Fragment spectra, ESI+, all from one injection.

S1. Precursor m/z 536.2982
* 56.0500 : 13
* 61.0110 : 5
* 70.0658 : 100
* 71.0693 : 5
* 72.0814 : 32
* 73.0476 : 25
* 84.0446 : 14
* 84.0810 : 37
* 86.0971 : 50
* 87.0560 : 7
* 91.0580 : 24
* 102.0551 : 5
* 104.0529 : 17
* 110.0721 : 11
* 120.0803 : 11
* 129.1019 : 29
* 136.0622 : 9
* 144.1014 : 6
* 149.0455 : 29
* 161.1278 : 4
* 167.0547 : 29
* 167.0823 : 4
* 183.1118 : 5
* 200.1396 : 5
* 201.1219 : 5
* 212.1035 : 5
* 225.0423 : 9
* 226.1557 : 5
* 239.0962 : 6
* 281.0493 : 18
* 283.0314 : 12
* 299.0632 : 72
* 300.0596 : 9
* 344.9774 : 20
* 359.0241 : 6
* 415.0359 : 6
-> Small ions: 136.0622 C5H6N5+, 110.0721 C5H8N3+, 102.0551 C4H8NO2+, 87.0560 C3H7N2O+, 86.0971 C5H12N+, 84.0810 C5H10N+, 84.0446 C4H6NO+, 72.0814 C4H10N+, 70.0658 C4H8N+, 56.0500 C3H6N+. Possible markers: 86.0971 (leucine or isoleucine immonium), 84.0810 (lysine or pipecolate immonium), 70.0658 (proline immonium).

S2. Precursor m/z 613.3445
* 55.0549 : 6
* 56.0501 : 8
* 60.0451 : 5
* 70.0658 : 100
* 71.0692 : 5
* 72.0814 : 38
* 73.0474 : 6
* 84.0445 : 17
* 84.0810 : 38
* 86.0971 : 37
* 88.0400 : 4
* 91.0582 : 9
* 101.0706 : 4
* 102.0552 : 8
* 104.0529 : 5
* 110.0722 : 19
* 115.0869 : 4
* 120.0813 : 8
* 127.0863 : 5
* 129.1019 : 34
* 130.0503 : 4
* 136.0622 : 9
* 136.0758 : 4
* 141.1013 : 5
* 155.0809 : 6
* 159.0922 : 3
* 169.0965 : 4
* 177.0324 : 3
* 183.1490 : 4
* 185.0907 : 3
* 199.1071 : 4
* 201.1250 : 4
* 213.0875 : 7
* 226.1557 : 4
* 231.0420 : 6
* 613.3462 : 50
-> Small ions: 136.0622 C5H6N5+, 120.0813 C8H10N+, 102.0552 C4H8NO2+, 86.0971 C5H12N+, 84.0810 C5H10N+, 84.0445 C4H6NO+, 72.0814 C4H10N+, 70.0658 C4H8N+, 56.0501 C3H6N+, 55.0549 C4H7+. Possible markers: 86.0971 (leucine or isoleucine immonium), 84.0810 (lysine or pipecolate immonium), 84.0445 (glutamate or glutamine fragment).

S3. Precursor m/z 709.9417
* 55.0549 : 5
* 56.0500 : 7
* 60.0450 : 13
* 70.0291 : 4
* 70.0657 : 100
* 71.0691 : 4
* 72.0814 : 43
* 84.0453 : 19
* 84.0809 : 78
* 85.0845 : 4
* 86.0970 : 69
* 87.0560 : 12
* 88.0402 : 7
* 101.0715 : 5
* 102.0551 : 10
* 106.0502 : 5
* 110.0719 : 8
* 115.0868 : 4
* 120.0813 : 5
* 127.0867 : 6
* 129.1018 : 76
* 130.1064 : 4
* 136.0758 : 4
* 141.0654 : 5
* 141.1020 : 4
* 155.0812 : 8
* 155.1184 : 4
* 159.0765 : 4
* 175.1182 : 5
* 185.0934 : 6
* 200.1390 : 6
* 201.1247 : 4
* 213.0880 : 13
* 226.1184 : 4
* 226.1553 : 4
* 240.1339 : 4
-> Small ions: 127.0867 C6H11N2O+, 120.0813 C8H10N+, 110.0719 C5H8N3+, 106.0502 C3H8NO3+, 102.0551 C4H8NO2+, 88.0402 C3H6NO2+, 87.0560 C3H7N2O+, 86.0970 C5H12N+, 84.0809 C5H10N+, 84.0453 C4H6NO+, 72.0814 C4H10N+, 70.0657 C4H8N+, 60.0450 C2H6NO+, 56.0500 C3H6N+. Possible markers: 86.0970 (leucine or isoleucine immonium), 84.0809 (lysine or pipecolate immonium), 84.0453 (glutamate or glutamine fragment).

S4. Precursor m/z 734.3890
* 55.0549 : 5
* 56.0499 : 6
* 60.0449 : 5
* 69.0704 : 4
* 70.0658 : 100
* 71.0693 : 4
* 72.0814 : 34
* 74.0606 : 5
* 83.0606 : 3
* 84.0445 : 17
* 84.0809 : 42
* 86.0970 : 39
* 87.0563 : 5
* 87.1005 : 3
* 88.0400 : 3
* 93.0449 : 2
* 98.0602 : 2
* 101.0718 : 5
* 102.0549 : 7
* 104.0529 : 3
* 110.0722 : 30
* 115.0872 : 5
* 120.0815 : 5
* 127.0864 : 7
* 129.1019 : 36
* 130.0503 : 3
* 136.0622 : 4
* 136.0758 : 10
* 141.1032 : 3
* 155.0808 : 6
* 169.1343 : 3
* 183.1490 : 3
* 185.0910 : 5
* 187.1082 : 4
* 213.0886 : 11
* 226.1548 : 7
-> Small ions: 115.0872 C5H11N2O+, 102.0549 C4H8NO2+, 86.0970 C5H12N+, 84.0809 C5H10N+, 84.0445 C4H6NO+, 74.0606 C3H8NO+, 72.0814 C4H10N+, 70.0658 C4H8N+, 56.0499 C3H6N+. Possible markers: 86.0970 (leucine or isoleucine immonium), 84.0809 (lysine or pipecolate immonium), 84.0445 (glutamate or glutamine fragment).

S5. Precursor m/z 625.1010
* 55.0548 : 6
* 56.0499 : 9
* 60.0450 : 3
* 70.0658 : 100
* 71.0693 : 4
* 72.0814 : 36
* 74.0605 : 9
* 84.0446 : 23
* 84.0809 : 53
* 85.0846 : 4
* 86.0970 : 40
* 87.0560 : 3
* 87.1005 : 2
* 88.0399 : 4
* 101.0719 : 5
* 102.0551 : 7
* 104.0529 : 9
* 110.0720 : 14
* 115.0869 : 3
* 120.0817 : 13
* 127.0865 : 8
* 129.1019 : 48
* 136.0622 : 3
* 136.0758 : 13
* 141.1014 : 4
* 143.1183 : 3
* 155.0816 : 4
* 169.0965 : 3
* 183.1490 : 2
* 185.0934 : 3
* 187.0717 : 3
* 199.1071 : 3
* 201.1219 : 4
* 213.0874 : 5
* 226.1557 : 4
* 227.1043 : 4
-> Small ions: 120.0817 C8H10N+, 110.0720 C5H8N3+, 102.0551 C4H8NO2+, 101.0719 C4H9N2O+, 86.0970 C5H12N+, 84.0809 C5H10N+, 84.0446 C4H6NO+, 74.0605 C3H8NO+, 72.0814 C4H10N+, 70.0658 C4H8N+, 56.0499 C3H6N+, 55.0548 C4H7+. Possible markers: 86.0970 (leucine or isoleucine immonium), 84.0809 (lysine or pipecolate immonium), 84.0446 (glutamate or glutamine fragment).

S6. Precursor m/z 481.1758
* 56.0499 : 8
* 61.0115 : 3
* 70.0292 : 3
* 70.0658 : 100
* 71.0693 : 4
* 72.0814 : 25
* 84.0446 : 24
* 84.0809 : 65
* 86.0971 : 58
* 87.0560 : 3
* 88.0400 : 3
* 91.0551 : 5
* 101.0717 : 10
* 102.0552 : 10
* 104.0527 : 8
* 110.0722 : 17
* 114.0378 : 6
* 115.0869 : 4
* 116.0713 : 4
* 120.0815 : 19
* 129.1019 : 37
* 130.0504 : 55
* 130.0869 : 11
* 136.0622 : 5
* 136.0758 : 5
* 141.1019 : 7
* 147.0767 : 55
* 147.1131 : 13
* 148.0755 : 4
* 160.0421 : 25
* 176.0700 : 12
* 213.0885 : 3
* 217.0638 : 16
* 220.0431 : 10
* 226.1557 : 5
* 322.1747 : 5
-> Small ions: 147.1131 C6H15N2O2+, 147.0767 C5H11N2O3+, 136.0622 C5H6N5+, 130.0869 C6H12NO2+, 130.0504 C5H8NO3+, 120.0815 C8H10N+, 102.0552 C4H8NO2+, 101.0717 C4H9N2O+, 91.0551 C7H7+, 86.0971 C5H12N+, 84.0809 C5H10N+, 84.0446 C4H6NO+, 72.0814 C4H10N+, 70.0658 C4H8N+, 56.0499 C3H6N+. Possible markers: 120.0815 (phenylalanine immonium), 86.0971 (leucine or isoleucine immonium), 84.0809 (lysine or pipecolate immonium).

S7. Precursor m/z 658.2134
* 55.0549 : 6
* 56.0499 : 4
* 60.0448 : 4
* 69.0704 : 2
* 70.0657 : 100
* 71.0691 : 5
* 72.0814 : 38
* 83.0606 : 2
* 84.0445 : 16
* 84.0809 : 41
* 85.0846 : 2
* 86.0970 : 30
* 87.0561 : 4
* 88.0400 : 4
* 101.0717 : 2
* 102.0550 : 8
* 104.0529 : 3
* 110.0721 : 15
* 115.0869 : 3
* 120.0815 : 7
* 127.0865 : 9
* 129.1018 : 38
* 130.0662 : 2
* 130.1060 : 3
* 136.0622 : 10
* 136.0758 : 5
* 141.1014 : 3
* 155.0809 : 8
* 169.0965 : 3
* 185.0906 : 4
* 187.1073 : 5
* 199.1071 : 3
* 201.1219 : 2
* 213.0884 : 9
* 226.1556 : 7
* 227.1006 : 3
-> Ranked ion formulas (unconfirmed): C33H32N5O10+ (score 0.09, explains 90%). Small ions: 136.0622 C5H6N5+, 120.0815 C8H10N+, 110.0721 C5H8N3+, 102.0550 C4H8NO2+, 86.0970 C5H12N+, 84.0809 C5H10N+, 84.0445 C4H6NO+, 72.0814 C4H10N+, 70.0657 C4H8N+, 55.0549 C4H7+. Possible markers: 86.0970 (leucine or isoleucine immonium), 84.0809 (lysine or pipecolate immonium), 84.0445 (glutamate or glutamine fragment).

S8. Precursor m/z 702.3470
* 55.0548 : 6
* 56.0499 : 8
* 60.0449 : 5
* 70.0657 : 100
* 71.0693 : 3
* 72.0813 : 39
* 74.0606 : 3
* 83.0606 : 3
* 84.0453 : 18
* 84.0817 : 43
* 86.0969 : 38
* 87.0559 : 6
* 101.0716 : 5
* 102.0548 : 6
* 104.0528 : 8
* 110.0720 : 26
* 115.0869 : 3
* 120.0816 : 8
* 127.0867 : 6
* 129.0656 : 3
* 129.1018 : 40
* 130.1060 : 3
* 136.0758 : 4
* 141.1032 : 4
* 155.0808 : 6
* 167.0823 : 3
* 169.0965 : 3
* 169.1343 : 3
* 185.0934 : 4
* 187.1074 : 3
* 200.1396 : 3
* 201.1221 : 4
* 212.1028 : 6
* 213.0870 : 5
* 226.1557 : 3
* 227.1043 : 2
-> Small ions: 120.0816 C8H10N+, 110.0720 C5H8N3+, 102.0548 C4H8NO2+, 101.0716 C4H9N2O+, 87.0559 C3H7N2O+, 86.0969 C5H12N+, 84.0817 C5H10N+, 84.0453 C4H6NO+, 72.0813 C4H10N+, 70.0657 C4H8N+, 56.0499 C3H6N+, 55.0548 C4H7+. Possible markers: 110.0720 (histidine immonium), 86.0969 (leucine or isoleucine immonium), 84.0817 (lysine or pipecolate immonium).

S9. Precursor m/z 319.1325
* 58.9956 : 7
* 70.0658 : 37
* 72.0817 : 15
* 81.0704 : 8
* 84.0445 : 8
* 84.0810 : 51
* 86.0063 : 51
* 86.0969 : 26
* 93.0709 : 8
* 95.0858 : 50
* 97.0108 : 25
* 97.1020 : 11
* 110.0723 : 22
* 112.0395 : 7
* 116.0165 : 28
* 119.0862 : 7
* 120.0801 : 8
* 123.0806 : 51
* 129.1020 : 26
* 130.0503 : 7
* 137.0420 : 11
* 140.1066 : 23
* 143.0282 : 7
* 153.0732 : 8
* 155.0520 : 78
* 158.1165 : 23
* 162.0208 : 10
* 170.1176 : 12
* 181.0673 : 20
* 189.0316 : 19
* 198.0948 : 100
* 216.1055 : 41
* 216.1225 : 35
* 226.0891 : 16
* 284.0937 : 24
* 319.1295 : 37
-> Small ions: 130.0503 C5H8NO3+, 123.0806 C8H11O+, 119.0862 C9H11+, 112.0395 C5H6NO2+, 97.1020 C7H13+, 95.0858 C7H11+, 86.0969 C5H12N+, 84.0810 C5H10N+, 84.0445 C4H6NO+, 81.0704 C6H9+, 70.0658 C4H8N+. Possible markers: 86.0969 (leucine or isoleucine immonium), 84.0810 (lysine or pipecolate immonium), 70.0658 (proline immonium).

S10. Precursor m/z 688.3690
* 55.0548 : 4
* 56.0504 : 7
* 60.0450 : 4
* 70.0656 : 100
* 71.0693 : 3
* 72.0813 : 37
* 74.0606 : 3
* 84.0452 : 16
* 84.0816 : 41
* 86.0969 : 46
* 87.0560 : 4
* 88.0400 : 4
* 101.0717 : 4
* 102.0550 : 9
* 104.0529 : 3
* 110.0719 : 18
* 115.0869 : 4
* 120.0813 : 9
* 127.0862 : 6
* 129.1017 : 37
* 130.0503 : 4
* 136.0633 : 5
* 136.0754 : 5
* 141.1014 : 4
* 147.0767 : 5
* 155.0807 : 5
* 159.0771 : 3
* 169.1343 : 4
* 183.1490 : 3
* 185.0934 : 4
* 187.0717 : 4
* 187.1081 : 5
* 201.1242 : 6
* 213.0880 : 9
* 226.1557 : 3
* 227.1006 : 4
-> Small ions: 147.0767 C5H11N2O3+, 120.0813 C8H10N+, 110.0719 C5H8N3+, 102.0550 C4H8NO2+, 86.0969 C5H12N+, 84.0816 C5H10N+, 84.0452 C4H6NO+, 72.0813 C4H10N+, 70.0656 C4H8N+. Possible markers: 110.0719 (histidine immonium), 86.0969 (leucine or isoleucine immonium), 84.0816 (lysine or pipecolate immonium).

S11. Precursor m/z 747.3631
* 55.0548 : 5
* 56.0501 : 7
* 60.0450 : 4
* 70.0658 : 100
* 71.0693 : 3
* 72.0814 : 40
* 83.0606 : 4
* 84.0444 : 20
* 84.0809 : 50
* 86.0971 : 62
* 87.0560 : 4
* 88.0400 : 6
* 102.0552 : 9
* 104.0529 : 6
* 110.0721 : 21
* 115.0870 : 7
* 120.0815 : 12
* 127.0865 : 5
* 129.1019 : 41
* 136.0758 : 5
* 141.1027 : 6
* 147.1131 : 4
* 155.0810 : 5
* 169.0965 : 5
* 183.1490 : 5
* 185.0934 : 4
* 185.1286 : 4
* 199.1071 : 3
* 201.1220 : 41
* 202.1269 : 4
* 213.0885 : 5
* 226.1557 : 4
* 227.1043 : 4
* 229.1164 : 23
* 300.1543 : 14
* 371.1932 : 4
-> Small ions: 141.1027 C7H13N2O+, 120.0815 C8H10N+, 115.0870 C5H11N2O+, 110.0721 C5H8N3+, 102.0552 C4H8NO2+, 88.0400 C3H6NO2+, 86.0971 C5H12N+, 84.0809 C5H10N+, 84.0444 C4H6NO+, 72.0814 C4H10N+, 70.0658 C4H8N+, 56.0501 C3H6N+, 55.0548 C4H7+. Possible markers: 110.0721 (histidine immonium), 86.0971 (leucine or isoleucine immonium), 84.0809 (lysine or pipecolate immonium).

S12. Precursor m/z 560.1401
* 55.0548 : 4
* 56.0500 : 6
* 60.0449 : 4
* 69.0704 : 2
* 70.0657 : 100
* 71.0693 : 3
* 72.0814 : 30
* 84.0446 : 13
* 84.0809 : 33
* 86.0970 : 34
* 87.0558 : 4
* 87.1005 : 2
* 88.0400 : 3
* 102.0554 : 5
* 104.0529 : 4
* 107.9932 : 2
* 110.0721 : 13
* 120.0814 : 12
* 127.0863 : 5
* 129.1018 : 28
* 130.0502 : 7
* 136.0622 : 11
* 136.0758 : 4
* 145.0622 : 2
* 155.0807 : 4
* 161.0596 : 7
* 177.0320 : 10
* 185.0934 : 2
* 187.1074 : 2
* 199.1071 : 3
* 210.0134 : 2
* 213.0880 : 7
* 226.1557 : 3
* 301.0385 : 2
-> Small ions: 136.0622 C5H6N5+, 130.0502 C5H8NO3+, 120.0814 C8H10N+, 110.0721 C5H8N3+, 86.0970 C5H12N+, 84.0809 C5H10N+, 84.0446 C4H6NO+, 72.0814 C4H10N+, 70.0657 C4H8N+, 56.0500 C3H6N+. Possible markers: 86.0970 (leucine or isoleucine immonium), 84.0809 (lysine or pipecolate immonium), 70.0657 (proline immonium).

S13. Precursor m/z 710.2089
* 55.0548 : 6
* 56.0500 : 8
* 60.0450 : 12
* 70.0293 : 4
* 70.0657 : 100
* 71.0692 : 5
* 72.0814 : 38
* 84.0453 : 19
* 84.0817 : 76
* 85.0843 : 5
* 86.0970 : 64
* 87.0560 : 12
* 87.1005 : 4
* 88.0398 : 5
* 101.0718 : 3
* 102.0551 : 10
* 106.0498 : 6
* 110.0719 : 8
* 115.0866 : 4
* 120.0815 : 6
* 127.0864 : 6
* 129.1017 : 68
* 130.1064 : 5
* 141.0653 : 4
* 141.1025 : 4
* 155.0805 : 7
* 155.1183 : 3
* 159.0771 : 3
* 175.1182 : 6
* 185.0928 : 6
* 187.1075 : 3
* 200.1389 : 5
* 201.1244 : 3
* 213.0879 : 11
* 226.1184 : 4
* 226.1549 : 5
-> Ranked ion formulas (unconfirmed): C36H32N5O11+ (score 0.11, explains 92%). Small ions: 120.0815 C8H10N+, 110.0719 C5H8N3+, 106.0498 C3H8NO3+, 102.0551 C4H8NO2+, 87.0560 C3H7N2O+, 86.0970 C5H12N+, 84.0817 C5H10N+, 84.0453 C4H6NO+, 72.0814 C4H10N+, 70.0657 C4H8N+, 60.0450 C2H6NO+, 56.0500 C3H6N+, 55.0548 C4H7+. Possible markers: 86.0970 (leucine or isoleucine immonium), 84.0817 (lysine or pipecolate immonium), 84.0453 (glutamate or glutamine fragment).

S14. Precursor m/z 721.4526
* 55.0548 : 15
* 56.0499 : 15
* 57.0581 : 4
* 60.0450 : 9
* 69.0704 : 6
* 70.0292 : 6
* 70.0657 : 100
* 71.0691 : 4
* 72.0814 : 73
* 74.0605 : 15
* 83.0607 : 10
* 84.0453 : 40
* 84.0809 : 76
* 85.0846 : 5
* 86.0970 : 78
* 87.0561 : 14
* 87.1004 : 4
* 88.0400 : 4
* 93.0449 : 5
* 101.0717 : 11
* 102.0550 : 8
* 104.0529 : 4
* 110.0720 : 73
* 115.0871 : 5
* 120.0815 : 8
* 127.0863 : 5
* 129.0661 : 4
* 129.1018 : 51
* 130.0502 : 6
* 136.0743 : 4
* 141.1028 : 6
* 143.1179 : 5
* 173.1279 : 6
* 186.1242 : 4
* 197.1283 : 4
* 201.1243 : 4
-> Small ions: 141.1028 C7H13N2O+, 130.0502 C5H8NO3+, 120.0815 C8H10N+, 110.0720 C5H8N3+, 102.0550 C4H8NO2+, 101.0717 C4H9N2O+, 93.0449 C5H5N2+, 87.0561 C3H7N2O+, 86.0970 C5H12N+, 84.0809 C5H10N+, 84.0453 C4H6NO+, 83.0607 C4H7N2+, 74.0605 C3H8NO+, 72.0814 C4H10N+, 70.0657 C4H8N+, 70.0292 C3H4NO+, 69.0704 C5H9+, 60.0450 C2H6NO+, 56.0499 C3H6N+, 55.0548 C4H7+. Possible markers: 110.0720 (histidine immonium), 86.0970 (leucine or isoleucine immonium), 84.0809 (lysine or pipecolate immonium).

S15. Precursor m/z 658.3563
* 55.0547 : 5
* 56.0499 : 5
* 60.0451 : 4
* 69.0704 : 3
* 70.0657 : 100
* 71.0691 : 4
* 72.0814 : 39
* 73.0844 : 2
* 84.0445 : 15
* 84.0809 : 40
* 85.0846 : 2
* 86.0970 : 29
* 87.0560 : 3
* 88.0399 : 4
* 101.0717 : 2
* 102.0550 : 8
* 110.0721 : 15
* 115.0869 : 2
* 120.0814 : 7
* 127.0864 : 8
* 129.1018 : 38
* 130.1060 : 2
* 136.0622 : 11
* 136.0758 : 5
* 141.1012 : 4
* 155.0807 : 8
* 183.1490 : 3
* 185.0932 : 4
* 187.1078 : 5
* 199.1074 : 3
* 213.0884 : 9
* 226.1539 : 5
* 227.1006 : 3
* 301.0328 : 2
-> Best ion formula, uncertain: C32H48N7O8+. The call may need more than this one scan.
Fragment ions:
  55.0547 C4H7+
  56.0499 C3H6N+
  70.0657 C4H8N+
  72.0814 C4H10N+
  84.0445 C4H6NO+
  84.0809 C5H10N+
  86.0970 C5H12N+
  102.0550 C4H8NO2+
  110.0721 C5H8N3+
  120.0814 C8H10N+
  127.0864 C6H11N2O+
  136.0622 C5H6N5+
  136.0758 C8H10NO+
  185.0932 C8H13N2O3+
  187.1078 C8H15N2O3+

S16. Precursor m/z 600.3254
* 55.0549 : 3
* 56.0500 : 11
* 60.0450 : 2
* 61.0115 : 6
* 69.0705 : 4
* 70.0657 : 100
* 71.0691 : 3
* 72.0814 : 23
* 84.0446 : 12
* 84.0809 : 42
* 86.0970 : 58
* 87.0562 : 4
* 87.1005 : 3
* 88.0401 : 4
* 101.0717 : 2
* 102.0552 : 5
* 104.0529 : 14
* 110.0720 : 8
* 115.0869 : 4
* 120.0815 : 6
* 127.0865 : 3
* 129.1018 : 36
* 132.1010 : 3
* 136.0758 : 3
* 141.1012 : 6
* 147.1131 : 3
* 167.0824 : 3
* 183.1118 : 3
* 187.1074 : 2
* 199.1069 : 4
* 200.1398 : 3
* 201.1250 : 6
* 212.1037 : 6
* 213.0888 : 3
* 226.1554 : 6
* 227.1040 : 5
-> Small ions: 120.0815 C8H10N+, 110.0720 C5H8N3+, 102.0552 C4H8NO2+, 86.0970 C5H12N+, 84.0809 C5H10N+, 84.0446 C4H6NO+, 72.0814 C4H10N+, 70.0657 C4H8N+, 56.0500 C3H6N+. Possible markers: 86.0970 (leucine or isoleucine immonium), 84.0809 (lysine or pipecolate immonium), 70.0657 (proline immonium).

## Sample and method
Organism listed for the study: Rattus norvegicus
Acquired on: Thermo Q Exactive HF-X Orbitrap
Sample: method: positive ion mode, reversed phase HSS T3; chromatography: Reversed phase; ACQUITY UPLC HSS T3 (100 x 2.1mm,1.8um); material: Rat H9C2 cell line
Data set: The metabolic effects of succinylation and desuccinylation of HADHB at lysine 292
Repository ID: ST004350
